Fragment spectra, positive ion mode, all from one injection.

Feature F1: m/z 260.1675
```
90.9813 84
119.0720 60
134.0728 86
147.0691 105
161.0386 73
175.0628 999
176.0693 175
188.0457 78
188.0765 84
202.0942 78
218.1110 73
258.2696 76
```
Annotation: Reads as calcium adduct ion (CaC15H26N+). A better scan would help confirm this. Estimated probability 0.63. RT 566 s.

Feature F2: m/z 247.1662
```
124.0873 999 = C6H10N3+ (loss of C6H9N3)
126.0883 53
136.0818 49
148.0847 121
188.0700 44
189.1138 187 = C10H13N4+ (loss of C2H6N2)
247.1677 174 = C12H19N6+ precursor
```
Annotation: Ion formula probably C12H19N6+. Estimated probability 0.74. RT 567 s.

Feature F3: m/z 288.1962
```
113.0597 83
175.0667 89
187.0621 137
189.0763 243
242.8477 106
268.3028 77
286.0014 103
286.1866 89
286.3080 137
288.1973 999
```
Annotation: Ion formula probably C18H26NO2+. This spectrum alone may not be enough to confirm it. RT 569 s.

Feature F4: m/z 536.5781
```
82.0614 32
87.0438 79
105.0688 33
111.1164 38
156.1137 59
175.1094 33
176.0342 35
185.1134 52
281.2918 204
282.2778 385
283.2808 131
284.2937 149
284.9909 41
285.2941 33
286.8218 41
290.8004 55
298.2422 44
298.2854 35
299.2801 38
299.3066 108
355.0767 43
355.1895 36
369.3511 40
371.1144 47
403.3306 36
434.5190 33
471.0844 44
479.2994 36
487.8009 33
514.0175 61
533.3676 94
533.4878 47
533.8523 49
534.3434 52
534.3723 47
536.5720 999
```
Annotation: Ion formula probably C36H74NO+. A better scan would help confirm this. RT 569 s.

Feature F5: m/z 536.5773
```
82.9371 82
93.0693 86 = C7H9+
101.0716 56
118.0828 65
144.0945 84
163.0969 61
169.1059 71
190.9034 63
198.9063 88
223.0571 102
226.8897 65
272.8024 48
281.2921 44
282.2419 50
282.2791 999 = C18H36NO+
283.2829 196
284.2940 117 = C18H38NO+
299.0705 50
299.3076 199
300.3028 73
307.1082 56
323.1878 59
354.8212 48
367.9698 46
371.1032 50
415.8011 50
474.9717 56
476.2956 44
480.3297 46
481.2617 54
499.2820 50
505.1862 48
515.3247 54
516.4836 61
523.3768 44
533.3589 88
```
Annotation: Ion formula probably C36H74NO+. Estimated probability 0.59. RT 570 s.
Candidates for C36H73NO [M+H]+, with the chance of each: N-octadecyloctadecan-1-imine oxide, CCCCCCCCCCCCCCCCCC=[N+]([O-])CCCCCCCCCCCCCCCCCC: 0.15 | N-octadecyloctadecanamide, CCCCCCCCCCCCCCCCCCNC(=O)CCCCCCCCCCCCCCCCC: 0.06 | 16-methyl-N-(16-methylheptadecyl)heptadecanamide, CC(C)CCCCCCCCCCCCCCCNC(=O)CCCCCCCCCCCCCCC(C)C: 0.03 | something else: 0.76

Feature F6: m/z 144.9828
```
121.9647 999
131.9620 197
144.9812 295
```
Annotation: Ion formula probably C5H2N2NaS+. A better scan would help confirm this. Some main peaks are unassigned, so the spectrum may be mixed. RT 574 s.

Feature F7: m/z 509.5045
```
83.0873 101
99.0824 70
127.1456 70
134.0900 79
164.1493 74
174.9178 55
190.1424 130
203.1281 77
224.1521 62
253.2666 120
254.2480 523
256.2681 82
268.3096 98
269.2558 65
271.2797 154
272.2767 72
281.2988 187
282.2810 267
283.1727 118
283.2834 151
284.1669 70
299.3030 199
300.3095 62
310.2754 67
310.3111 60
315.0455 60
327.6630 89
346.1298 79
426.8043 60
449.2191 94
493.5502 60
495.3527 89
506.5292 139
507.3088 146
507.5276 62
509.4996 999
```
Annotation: Ion formula probably C32H65N2O2+. A better scan would help confirm this. RT 580 s.

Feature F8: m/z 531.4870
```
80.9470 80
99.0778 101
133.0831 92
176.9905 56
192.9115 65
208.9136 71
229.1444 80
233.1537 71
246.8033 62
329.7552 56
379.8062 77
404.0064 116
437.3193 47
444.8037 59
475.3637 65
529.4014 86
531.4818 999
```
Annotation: Ion formula probably C32H64N2NaO2+. This ion alone may not settle the call. RT 580 s.

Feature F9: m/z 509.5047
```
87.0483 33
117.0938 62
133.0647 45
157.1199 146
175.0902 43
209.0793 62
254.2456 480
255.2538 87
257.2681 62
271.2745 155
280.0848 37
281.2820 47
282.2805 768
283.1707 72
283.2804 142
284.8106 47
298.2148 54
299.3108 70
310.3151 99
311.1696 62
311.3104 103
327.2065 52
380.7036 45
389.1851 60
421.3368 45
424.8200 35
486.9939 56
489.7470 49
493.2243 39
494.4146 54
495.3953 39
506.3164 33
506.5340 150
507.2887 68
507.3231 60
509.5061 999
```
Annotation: Ion formula probably C32H65N2O2+. A better scan would help confirm this. RT 581 s.

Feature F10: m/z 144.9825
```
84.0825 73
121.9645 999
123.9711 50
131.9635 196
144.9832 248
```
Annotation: Ion formula probably C5H2N2NaS+. Some main peaks are unassigned, so the spectrum may be mixed. RT 581 s.

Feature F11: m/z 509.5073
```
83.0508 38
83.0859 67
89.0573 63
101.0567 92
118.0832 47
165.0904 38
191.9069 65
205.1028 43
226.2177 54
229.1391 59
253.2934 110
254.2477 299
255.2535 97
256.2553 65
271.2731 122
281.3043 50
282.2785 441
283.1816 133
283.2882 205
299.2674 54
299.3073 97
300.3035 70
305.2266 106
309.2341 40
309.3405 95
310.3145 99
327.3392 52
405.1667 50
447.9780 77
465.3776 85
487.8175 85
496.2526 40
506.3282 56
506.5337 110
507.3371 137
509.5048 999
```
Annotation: Ion formula probably C32H65N2O2+. A better scan would help confirm this. RT 582 s.

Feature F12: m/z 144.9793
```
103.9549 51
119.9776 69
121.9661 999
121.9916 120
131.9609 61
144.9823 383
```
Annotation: Reads as inorganic or metal-containing ion. Estimated probability 0.80. RT 584 s.

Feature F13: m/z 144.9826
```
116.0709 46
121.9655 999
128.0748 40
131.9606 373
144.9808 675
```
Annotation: Reads as inorganic or metal-containing ion. Estimated probability 0.80. RT 586 s.

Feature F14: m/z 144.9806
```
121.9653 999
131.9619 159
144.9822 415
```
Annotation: Ion formula probably C2H7ClO3P+. A better scan would help confirm this. Some main peaks are unassigned, so the spectrum may be mixed. RT 589 s.

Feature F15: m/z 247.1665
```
124.0867 999 = C6H10N3+ (loss of C6H9N3)
125.0878 110
148.0828 44
189.1072 57
218.1033 45
247.1664 102 = C12H19N6+ precursor
```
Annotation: Composition C12H19N6+; not identified further. A better scan would help confirm this. Estimated probability 0.97. RT 591 s.

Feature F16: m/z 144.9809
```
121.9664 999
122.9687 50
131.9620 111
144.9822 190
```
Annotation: Reads as inorganic or metal-containing ion. Estimated probability 0.80. RT 594 s.

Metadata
Source: Homo sapiens
MS platform: maXis impact HD
Preparation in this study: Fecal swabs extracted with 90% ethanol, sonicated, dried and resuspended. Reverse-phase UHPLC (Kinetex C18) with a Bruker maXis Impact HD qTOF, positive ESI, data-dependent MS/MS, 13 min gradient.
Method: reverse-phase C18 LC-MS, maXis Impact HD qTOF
Extract: 90% ethanol-water
Material: stool (fecal swab)
Title: American Gut Phase 1 - Metabolomics
Keywords: human, stool, fecal, metabolome
MassIVE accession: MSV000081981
